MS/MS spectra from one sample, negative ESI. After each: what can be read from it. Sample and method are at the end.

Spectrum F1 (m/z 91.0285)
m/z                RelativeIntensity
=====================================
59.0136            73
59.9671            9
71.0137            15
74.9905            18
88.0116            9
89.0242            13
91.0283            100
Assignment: No formula scored well. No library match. Eluted at 10.4 min. Collision energy 77.

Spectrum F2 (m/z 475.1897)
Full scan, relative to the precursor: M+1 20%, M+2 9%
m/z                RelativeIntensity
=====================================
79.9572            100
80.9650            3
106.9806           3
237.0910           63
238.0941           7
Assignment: The ion at 237.0910 would be the monomer if this is a proton-bound dimer. Tentative formulas, best first: C24H31N2O6S- (score 0.31, explains 87%). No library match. Eluted at 10.5 min. Collision energy 77.

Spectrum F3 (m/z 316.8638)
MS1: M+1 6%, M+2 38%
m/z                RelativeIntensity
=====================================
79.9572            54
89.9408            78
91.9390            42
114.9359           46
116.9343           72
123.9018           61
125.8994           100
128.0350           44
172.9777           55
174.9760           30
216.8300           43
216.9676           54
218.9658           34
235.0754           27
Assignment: Reads as inorganic or metal-containing ion. Eluted at 10.6 min. Collision energy 77.

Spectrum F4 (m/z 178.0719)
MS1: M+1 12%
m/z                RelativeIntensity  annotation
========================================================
59.9850            3
60.9929            100                CHO3-
61.9962            2
78.9186            14
80.9166            10
84.9905            5
89.0242            8                  C3H5O3- (C3H7NO2 lost)
92.0677            3
105.9358           4
114.9357           2
Assignment: Best ion formula, uncertain: C6H12NO5-. Eluted at 10.7 min. Collision energy 77.

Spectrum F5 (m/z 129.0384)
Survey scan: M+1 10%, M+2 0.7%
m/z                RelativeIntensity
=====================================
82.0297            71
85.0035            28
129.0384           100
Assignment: Ion C5H6NO3-, likely [M-H]- of C5H7NO3; structure open. What was isolated is the M+1 isotope of that ion. Eluted at 10.6 min. Collision energy 77.

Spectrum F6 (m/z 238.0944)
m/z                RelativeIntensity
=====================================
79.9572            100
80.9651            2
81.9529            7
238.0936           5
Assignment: Reads as inorganic or metal-containing ion. Eluted at 10.6 min. Collision energy 77.

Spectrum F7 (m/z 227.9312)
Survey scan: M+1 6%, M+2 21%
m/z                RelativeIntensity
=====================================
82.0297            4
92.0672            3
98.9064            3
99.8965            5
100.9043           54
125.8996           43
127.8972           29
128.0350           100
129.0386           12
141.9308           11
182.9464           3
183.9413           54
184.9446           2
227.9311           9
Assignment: Reads as inorganic or metal-containing ion. Eluted at 10.4 min. Collision energy 77.

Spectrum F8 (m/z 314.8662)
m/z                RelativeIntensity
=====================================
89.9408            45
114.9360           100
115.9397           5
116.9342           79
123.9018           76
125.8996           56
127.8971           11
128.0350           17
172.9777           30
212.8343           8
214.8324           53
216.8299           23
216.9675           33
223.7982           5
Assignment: Reads as inorganic or metal-containing ion. The spectrum may be mixed. Eluted at 10.6 min. Collision energy 77.

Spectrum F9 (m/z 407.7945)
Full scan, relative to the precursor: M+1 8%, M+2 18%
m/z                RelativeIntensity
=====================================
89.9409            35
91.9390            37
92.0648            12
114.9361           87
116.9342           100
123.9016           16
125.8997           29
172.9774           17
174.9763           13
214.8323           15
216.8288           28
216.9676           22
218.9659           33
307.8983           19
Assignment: Reads as inorganic or metal-containing ion. Eluted at 10.6 min. Collision energy 77.

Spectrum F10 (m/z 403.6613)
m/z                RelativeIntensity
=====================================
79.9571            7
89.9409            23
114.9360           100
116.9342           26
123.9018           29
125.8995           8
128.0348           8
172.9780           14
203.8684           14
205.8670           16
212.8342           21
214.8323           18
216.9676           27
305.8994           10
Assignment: Reads as inorganic or metal-containing ion. The spectrum may be mixed. Eluted at 10.6 min. Collision energy 77.

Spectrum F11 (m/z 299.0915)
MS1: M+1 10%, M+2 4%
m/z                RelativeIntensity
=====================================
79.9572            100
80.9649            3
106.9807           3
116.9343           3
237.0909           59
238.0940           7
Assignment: Tentative formulas, best first: C9H19N2O7S- (score 0.62, explains 81%). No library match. Eluted at 10.6 min. Collision energy 77.

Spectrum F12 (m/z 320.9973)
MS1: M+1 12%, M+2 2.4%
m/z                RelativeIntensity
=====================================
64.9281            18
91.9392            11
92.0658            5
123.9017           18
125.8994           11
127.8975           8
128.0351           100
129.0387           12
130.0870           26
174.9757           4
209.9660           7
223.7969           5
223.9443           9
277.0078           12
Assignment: Neutral losses: CO2 to 277.0078. No formula scored well. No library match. Eluted at 10.4 min. Collision energy 77.

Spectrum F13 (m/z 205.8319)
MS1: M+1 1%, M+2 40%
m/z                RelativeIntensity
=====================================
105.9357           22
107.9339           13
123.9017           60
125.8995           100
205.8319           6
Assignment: Reads as inorganic or metal-containing ion. Eluted at 10.7 min. Collision energy 77.

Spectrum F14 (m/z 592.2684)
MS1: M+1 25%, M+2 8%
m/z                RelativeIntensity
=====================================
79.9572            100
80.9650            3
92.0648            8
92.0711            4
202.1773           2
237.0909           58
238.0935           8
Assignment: Tentative formulas, best first: C29H42N3O8S- (score 0.09, explains 62%). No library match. Eluted at 10.6 min. Collision energy 77.

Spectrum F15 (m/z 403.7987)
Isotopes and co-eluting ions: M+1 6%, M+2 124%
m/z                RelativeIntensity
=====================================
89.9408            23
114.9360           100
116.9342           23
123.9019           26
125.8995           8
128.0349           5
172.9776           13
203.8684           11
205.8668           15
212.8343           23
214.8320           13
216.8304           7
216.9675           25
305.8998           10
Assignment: Reads as inorganic or metal-containing ion. Eluted at 10.5 min. Collision energy 77.

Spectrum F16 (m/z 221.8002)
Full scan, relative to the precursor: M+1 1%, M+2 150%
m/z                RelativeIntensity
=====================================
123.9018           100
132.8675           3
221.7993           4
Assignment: Reads as inorganic or metal-containing ion. Eluted at 10.7 min. Collision energy 77.

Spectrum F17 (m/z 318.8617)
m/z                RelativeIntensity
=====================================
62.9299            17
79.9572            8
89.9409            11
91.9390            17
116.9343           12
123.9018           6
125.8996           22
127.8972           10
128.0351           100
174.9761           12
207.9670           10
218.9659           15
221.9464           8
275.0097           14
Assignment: Reads as inorganic or metal-containing ion. The spectrum may be mixed. Eluted at 10.5 min. Collision energy 77.

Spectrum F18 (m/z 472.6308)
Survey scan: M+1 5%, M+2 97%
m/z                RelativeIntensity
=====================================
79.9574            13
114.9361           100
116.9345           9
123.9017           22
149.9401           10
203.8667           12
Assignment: Reads as inorganic or metal-containing ion. Eluted at 10.5 min. Collision energy 77.

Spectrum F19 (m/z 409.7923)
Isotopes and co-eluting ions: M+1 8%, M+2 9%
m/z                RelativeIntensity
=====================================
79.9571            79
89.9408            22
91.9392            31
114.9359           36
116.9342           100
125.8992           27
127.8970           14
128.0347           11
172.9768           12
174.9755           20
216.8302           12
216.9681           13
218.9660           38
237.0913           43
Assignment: Reads as inorganic or metal-containing ion. Eluted at 10.4 min. Collision energy 77.

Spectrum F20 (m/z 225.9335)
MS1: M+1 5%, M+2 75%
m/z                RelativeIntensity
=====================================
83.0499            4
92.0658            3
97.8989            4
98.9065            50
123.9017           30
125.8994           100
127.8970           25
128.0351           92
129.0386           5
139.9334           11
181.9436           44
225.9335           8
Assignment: Reads as inorganic or metal-containing ion. Eluted at 10.4 min. Collision energy 77.

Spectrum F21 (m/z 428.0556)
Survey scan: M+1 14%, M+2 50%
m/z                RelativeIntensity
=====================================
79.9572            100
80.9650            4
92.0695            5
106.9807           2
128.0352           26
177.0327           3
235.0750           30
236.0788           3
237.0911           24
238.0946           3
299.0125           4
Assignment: No formula scored well. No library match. Eluted at 10.5 min. Collision energy 77.

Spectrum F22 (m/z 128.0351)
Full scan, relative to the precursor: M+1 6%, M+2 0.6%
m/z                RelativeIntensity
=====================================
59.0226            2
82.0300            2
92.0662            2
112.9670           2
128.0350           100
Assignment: Ion formula C5H6NO3-; adduct and structure open. Eluted at 10.6 min. Collision energy 77.

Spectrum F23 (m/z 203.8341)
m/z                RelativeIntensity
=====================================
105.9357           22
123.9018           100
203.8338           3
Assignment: Reads as inorganic or metal-containing ion. Eluted at 10.7 min. Collision energy 77.

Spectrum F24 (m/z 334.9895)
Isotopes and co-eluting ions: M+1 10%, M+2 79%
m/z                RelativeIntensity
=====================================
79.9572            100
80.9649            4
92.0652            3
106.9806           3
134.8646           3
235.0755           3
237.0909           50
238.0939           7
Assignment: Reads as inorganic or metal-containing ion. Eluted at 10.8 min. Collision energy 77.

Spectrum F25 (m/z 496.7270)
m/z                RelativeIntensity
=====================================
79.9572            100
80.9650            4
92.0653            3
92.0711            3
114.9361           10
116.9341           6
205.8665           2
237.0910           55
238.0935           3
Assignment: Reads as inorganic or metal-containing ion. The spectrum may be mixed. Eluted at 10.4 min. Collision energy 77.

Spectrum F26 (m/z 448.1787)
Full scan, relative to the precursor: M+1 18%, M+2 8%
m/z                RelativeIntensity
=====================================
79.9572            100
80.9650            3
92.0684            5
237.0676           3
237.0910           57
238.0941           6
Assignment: Tentative formulas, best first: C23H30NO6S- (score 0.23, explains 72%). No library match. Eluted at 10.7 min. Collision energy 77.

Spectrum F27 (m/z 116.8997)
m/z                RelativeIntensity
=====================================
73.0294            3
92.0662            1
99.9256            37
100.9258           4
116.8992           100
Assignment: Reads as inorganic or metal-containing ion. Eluted at 10.7 min. Collision energy 77.

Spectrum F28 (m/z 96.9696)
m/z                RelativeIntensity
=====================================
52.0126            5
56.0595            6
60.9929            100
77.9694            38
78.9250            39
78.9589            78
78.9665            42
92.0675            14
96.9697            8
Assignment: Neutral losses: H2O to 78.9589, HCl to 60.9929. No formula scored well. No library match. Eluted at 10.7 min. Collision energy 77.

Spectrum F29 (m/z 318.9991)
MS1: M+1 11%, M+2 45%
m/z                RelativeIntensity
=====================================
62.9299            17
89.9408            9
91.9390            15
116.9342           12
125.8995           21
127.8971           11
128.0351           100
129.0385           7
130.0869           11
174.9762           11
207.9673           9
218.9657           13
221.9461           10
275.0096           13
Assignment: Reads as inorganic or metal-containing ion. Eluted at 10.4 min. Collision energy 77.

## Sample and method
Acquired on: Thermo Q Exactive Orbitrap
Study design: Ovarian cancer cell lines OVCAR-5 and CaOV3 and their carboplatin-resistant derivatives were compared by untargeted metabolomics to find features of chemoresistance. Media-only controls, extraction blanks and pooled QCs were also run.
Method: MS/MS negative mode
Run type: pooled QC
Run details: material: Cultured cells; chromatography: HILIC; SeQuant ZIC-pHILIC (150 x 4.2 mm, 5 um)
Project: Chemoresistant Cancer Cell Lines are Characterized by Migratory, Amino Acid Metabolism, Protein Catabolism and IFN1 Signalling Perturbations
